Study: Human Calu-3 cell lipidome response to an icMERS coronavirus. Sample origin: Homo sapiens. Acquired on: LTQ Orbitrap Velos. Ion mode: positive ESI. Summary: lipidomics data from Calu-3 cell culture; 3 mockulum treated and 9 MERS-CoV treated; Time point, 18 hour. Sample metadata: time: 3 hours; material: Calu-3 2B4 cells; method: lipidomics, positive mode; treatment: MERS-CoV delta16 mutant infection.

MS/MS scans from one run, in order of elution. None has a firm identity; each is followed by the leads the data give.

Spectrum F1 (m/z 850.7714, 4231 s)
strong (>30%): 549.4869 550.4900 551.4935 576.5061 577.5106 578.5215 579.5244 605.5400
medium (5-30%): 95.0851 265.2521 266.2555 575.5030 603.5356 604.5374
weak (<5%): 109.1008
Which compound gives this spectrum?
Best ion formula, uncertain: C53H102NO6+. The selected precursor is its M+2 isotope peak.

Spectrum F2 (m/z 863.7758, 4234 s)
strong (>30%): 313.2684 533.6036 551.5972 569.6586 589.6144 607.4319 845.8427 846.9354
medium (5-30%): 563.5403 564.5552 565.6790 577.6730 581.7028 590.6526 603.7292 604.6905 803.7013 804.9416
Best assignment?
Best ion formula, uncertain: C53H103N2O6+. This ion alone may not settle the call.

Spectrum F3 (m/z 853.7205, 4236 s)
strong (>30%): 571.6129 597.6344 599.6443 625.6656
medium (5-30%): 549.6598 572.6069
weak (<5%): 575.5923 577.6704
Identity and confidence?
Best ion formula, uncertain: C53H98NaO6+.

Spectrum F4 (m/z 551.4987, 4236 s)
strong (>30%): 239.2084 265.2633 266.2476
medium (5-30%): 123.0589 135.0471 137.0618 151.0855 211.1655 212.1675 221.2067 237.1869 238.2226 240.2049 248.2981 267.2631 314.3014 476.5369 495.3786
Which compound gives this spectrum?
Best ion formula, uncertain: C35H67O4+. This scan alone may not settle the call.

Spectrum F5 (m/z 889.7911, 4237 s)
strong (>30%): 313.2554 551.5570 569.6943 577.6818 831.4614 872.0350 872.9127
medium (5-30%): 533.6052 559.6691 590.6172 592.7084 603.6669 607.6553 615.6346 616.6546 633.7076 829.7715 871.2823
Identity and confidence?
Precursor loses C2H4O2 to 829.7715. Best ion formula, uncertain: C55H105N2O6+. This ion alone may not settle the call.

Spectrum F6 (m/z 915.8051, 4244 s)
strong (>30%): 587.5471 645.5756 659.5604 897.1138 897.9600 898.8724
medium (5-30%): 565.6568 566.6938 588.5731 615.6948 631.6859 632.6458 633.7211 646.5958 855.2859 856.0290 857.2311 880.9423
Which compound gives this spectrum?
Best ion formula, uncertain: C57H107N2O6+. This ion alone may not settle the call.

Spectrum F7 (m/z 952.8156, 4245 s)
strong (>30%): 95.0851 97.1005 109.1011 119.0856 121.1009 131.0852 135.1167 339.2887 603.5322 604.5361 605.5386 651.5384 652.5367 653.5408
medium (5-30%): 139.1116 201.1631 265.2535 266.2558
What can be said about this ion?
The ion is C61H108NO6+. Class: Glycerolipids. The selected precursor is its M+2 isotope peak. Estimated probability 0.91.

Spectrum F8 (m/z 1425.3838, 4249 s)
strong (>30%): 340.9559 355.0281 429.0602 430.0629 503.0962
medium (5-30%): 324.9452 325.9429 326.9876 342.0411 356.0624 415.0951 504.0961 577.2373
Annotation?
Likely siloxane background ion. This scan alone may not settle the call. Estimated probability 0.93.

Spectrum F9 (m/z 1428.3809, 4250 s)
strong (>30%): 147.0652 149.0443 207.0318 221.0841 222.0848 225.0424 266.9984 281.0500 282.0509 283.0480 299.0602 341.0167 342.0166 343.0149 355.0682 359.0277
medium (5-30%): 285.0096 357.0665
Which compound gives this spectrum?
Fragments with one fitting formula: 149.0443 C5H9O5+, 147.0652 C6H11O4+. Formula: undetermined. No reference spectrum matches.

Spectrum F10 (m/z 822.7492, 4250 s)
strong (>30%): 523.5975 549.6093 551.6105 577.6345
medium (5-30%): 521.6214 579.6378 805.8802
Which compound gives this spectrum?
Best ion formula, uncertain: C51H100NO6+.

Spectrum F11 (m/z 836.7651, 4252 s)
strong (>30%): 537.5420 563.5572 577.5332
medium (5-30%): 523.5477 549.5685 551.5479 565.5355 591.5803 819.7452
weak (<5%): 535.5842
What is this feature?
Best ion formula, uncertain: C52H102NO6+. This scan alone may not settle the call.

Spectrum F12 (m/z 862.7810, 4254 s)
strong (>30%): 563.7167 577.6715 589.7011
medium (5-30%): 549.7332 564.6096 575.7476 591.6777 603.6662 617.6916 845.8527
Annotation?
Best ion formula, uncertain: C54H104NO6+.

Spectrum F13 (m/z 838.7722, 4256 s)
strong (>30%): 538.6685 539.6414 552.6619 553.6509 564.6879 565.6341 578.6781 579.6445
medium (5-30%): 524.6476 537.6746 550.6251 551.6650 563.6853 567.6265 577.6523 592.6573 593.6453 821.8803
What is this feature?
The ion is C52H102NO6+. The selected precursor is its M+2 isotope peak.

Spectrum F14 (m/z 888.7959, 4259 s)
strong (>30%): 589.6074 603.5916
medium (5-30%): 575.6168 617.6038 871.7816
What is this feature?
Best ion formula, uncertain: C56H106NO6+. This scan alone may not settle the call.

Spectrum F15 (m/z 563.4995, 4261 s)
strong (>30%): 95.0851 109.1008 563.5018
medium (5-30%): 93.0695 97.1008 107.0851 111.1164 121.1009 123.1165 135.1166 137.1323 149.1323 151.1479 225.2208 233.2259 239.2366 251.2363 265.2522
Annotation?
Best ion formula, uncertain: C36H67O4+.

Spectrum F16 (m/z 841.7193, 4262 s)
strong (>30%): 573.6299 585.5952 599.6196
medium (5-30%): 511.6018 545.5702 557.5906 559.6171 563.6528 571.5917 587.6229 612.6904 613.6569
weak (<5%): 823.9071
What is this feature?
Ion C52H98NaO6+, likely [M+Na]+ of C52H98O6; structure open. Class: Glycerolipids. This scan alone may not settle the call. Estimated probability 0.88.

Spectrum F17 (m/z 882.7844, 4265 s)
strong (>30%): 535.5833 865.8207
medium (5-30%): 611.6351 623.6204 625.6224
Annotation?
Best ion formula, uncertain: C57H104NO5+. This scan alone may not settle the call.

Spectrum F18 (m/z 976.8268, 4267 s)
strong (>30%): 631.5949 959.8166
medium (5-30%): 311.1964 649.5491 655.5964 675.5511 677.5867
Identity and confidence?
Best ion formula, uncertain: C63H110NO6+. This scan alone may not settle the call.

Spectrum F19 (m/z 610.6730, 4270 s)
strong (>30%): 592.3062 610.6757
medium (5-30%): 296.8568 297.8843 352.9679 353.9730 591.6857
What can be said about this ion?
Likely inorganic or metal-containing ion. Estimated probability 0.65.

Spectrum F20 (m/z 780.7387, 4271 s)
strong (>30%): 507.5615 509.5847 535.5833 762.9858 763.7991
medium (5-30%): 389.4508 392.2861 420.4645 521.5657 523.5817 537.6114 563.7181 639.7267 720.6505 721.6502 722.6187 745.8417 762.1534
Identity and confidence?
Fragment formulas: 523.5817 C36H75O+, 521.5657 C36H73O+. Best ion formula, uncertain: C49H98NO5+.

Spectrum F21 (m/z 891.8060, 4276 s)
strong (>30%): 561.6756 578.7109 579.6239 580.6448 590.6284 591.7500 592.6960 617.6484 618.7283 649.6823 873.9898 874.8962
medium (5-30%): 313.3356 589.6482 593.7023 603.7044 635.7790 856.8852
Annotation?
Best ion formula, uncertain: C55H107N2O6+. This ion alone may not settle the call.

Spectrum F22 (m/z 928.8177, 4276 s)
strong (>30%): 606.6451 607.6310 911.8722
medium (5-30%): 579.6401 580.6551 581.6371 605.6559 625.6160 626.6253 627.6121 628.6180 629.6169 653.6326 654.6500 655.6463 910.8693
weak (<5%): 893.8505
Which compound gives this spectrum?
The ion is C59H108NO6+. The selected precursor is its M+2 isotope peak.

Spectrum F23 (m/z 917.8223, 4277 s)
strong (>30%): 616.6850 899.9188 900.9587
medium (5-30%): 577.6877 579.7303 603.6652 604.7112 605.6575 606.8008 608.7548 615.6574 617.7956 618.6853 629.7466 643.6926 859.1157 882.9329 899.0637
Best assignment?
Best ion formula, uncertain: C57H109N2O6+. This scan alone may not settle the call.

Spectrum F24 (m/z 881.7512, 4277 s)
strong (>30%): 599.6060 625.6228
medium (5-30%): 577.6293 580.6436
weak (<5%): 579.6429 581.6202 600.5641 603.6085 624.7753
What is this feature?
The ion is C55H102NaO6+. This scan alone may not settle the call.

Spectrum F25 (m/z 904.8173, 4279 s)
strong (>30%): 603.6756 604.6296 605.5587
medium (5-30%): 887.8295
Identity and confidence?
Best ion formula, uncertain: C57H108NO6+. The selected precursor is its M+2 isotope peak.
